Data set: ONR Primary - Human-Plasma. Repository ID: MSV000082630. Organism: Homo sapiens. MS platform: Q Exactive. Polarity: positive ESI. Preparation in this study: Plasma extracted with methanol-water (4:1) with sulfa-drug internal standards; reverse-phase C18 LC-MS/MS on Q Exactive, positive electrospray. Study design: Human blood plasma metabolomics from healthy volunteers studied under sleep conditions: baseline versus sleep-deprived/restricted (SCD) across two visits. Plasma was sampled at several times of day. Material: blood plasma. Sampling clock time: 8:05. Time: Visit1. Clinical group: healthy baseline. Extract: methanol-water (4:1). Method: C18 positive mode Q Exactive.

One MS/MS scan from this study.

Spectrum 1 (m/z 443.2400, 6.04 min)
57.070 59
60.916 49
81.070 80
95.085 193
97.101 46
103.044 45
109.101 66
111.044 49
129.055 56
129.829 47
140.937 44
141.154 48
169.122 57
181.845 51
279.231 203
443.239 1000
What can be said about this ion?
Ion formula probably C24H36NaO6+.
Annotated peaks: 443.239 C24H36NaO6+ precursor; 279.231 C18H31O2+; 169.122 C10H17O2+; 129.055 C6H9O3+; 111.044 C6H7O2+; 109.101 C8H13+; 97.101 C7H13+; 95.085 C7H11+; 81.070 C6H9+; 57.070 C4H9+
